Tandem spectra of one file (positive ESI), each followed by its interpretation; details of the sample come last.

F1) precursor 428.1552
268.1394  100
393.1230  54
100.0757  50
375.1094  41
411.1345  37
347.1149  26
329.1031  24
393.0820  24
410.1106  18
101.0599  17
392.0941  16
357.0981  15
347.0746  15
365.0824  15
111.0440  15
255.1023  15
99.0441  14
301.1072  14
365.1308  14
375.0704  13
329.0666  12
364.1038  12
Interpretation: Composition C19H26NO10+; not identified further. A better scan would help confirm this. It comes off at 101 s.

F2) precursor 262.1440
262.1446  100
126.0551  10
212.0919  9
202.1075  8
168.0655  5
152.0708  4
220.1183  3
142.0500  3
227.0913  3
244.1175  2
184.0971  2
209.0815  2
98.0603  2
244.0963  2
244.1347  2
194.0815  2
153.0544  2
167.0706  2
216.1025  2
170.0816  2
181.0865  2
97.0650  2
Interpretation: Best ion formula, uncertain: C15H20NO3+. Confidence 0.79. It comes off at 95 s.
Peaks:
m/z 97.0650 C6H9O+
m/z 98.0603 C5H8NO+
m/z 126.0551 C6H8NO2+
m/z 142.0500 C6H8NO3+
m/z 152.0708 C8H10NO2+
m/z 153.0544 C8H9O3+
m/z 167.0706 C9H11O3+ loss of C6H9N
m/z 168.0655 C8H10NO3+ loss of C7H10
m/z 170.0816 C8H12NO3+ loss of C7H8
m/z 181.0865 C10H13O3+ loss of C5H7N
m/z 184.0971 C9H14NO3+ loss of C6H6
m/z 194.0815 C10H12NO3+ loss of C5H8
m/z 216.1025 C13H14NO2+ loss of C2H6O
m/z 262.1446 precursor

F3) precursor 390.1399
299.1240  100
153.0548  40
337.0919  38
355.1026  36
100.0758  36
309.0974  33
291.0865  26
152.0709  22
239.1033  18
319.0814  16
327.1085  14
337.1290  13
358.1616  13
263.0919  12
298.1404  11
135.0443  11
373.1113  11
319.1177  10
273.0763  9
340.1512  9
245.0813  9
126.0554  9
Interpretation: Composition C16H24NO10+; not identified further. Confidence 0.91. It comes off at 98 s.
Peaks:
m/z 135.0443 C8H7O2+
m/z 152.0709 C8H10NO2+
m/z 153.0548 C8H9O3+
m/z 245.0813 C14H13O4+
m/z 263.0919 C14H15O5+
m/z 273.0763 C15H13O5+
m/z 291.0865 C15H15O6+ loss of CH9NO4
m/z 298.1404 C15H22O6+•
m/z 309.0974 C15H17O7+ loss of CH7NO3
m/z 319.0814 C16H15O7+ loss of H9NO3
m/z 327.1085 C15H19O8+ loss of CH5NO2
m/z 337.0919 C16H17O8+ loss of 2 H2O + NH3
m/z 355.1026 C16H19O9+ loss of H2O + NH3

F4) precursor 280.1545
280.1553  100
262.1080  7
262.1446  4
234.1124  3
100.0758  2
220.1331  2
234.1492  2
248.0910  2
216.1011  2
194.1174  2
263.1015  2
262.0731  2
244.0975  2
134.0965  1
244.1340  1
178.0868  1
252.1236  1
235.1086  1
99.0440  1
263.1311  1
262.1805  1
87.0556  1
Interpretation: Best ion formula, uncertain: C15H22NO4+. Confidence 0.85. It comes off at 99 s.
Peaks:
m/z 99.0440 C5H7O2+
m/z 100.0758 C5H10NO+
m/z 134.0965 C9H12N+
m/z 178.0868 C10H12NO2+
m/z 194.1174 C11H16NO2+ loss of C4H6O2
m/z 220.1331 C13H18NO2+ loss of C2H4O2
m/z 234.1124 C13H16NO3+ loss of C2H6O
m/z 234.1492 C14H20NO2+ loss of CH2O2
m/z 244.1340 C15H18NO2+ loss of 2 H2O
m/z 252.1236 C13H18NO4+ loss of C2H4
m/z 262.1446 C15H20NO3+ loss of H2O
m/z 280.1553 precursor

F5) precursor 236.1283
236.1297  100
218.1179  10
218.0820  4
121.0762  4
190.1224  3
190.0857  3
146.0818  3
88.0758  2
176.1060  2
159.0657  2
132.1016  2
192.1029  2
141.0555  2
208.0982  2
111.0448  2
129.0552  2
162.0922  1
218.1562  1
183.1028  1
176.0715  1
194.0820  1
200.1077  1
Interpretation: Likely formula C13H17NO3 ([M+H]+, ion C13H18NO3+). Confidence 0.88. It comes off at 98 s.
Peaks:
m/z 88.0758 C4H10NO+
m/z 111.0448 C6H7O2+
m/z 129.0552 C6H9O3+
m/z 132.1016 C6H14NO2+
m/z 141.0555 C7H9O3+ loss of C6H9N
m/z 146.0818 C6H12NO3+ loss of C7H6
m/z 162.0922 C10H12NO+ loss of C3H6O2
m/z 176.0715 C10H10NO2+ loss of C3H8O
m/z 190.0857 C11H12NO2+ loss of C2H6O
m/z 190.1224 C12H16NO+ loss of CH2O2
m/z 192.1029 C11H14NO2+ loss of C2H4O
m/z 194.0820 C10H12NO3+ loss of C3H6
m/z 200.1077 C13H14NO+ loss of 2 H2O
m/z 218.1179 C13H16NO2+ loss of H2O
m/z 236.1297 precursor

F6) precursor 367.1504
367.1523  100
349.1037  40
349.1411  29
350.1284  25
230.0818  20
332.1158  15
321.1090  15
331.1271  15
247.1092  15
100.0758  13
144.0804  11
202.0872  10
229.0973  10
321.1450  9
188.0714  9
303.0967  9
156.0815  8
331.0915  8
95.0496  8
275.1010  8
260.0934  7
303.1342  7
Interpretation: Likely formula C17H22N2O7 ([M+H]+, ion C17H23N2O7+). Confidence 0.94. It comes off at 93 s.
Peaks:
m/z 95.0496 C6H7O+
m/z 100.0758 C5H10NO+
m/z 144.0804 C10H10N+
m/z 156.0815 C11H10N+
m/z 188.0714 C11H10NO2+
m/z 202.0872 C12H12NO2+
m/z 229.0973 C13H13N2O2+
m/z 230.0818 C13H12NO3+
m/z 275.1010 C11H17NO7+•
m/z 303.0967 C15H15N2O5+ loss of C2H8O2
m/z 303.1342 C16H19N2O4+ loss of CH2O2 + H2O
m/z 321.1090 C15H17N2O6+ loss of C2H6O
m/z 321.1450 C16H21N2O5+ loss of CH2O2
m/z 349.1411 C17H21N2O6+ loss of H2O
m/z 367.1523 precursor

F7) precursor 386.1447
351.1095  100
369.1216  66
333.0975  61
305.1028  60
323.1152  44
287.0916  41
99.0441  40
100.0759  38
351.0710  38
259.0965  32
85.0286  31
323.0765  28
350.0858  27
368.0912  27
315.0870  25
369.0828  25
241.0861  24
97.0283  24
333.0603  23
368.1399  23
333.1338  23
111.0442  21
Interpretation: Composition C17H24NO9+; not identified further. Confidence 1.00. It comes off at 95 s.
Peaks:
m/z 85.0286 C4H5O2+
m/z 97.0283 C5H5O2+
m/z 99.0441 C5H7O2+
m/z 111.0442 C6H7O2+
m/z 241.0861 C15H13O3+
m/z 259.0965 C15H15O4+
m/z 287.0916 C16H15O5+ loss of CH9NO4
m/z 305.1028 C16H17O6+ loss of CH7NO3
m/z 315.0870 C17H15O6+ loss of H9NO3
m/z 323.0765 C15H15O8+ loss of C2H9NO
m/z 333.0975 C17H17O7+ loss of 2 H2O + NH3

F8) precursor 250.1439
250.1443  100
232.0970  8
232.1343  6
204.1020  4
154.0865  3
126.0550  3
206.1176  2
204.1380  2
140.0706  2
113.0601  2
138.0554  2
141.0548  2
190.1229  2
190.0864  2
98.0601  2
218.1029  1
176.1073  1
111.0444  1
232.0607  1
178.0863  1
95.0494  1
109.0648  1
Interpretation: Composition C14H20NO3+; not identified further. Confidence 1.00. It comes off at 93 s.
Peaks:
m/z 95.0494 C6H7O+
m/z 98.0601 C5H8NO+
m/z 109.0648 C7H9O+
m/z 111.0444 C6H7O2+
m/z 113.0601 C6H9O2+
m/z 126.0550 C6H8NO2+
m/z 138.0554 C7H8NO2+
m/z 140.0706 C7H10NO2+
m/z 141.0548 C7H9O3+
m/z 154.0865 C8H12NO2+ loss of C6H8O
m/z 176.1073 C11H14NO+ loss of C3H6O2
m/z 178.0863 C10H12NO2+ loss of C4H8O
m/z 190.0864 C11H12NO2+ loss of C3H8O
m/z 190.1229 C12H16NO+ loss of C2H4O2
m/z 204.1020 C12H14NO2+ loss of C2H6O
m/z 204.1380 C13H18NO+ loss of CH2O2
m/z 206.1176 C12H16NO2+ loss of C2H4O
m/z 232.1343 C14H18NO2+ loss of H2O
m/z 250.1443 precursor

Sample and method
Source given for the study: environmental samples
Acquired on: Q Exactive
Study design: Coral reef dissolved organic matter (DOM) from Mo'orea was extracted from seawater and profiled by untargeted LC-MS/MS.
Material: seawater DOM (PPL extract)
Setting: coral reef, Mo'orea
Method: Q Exactive LC-MS/MS, PPL extract
Project: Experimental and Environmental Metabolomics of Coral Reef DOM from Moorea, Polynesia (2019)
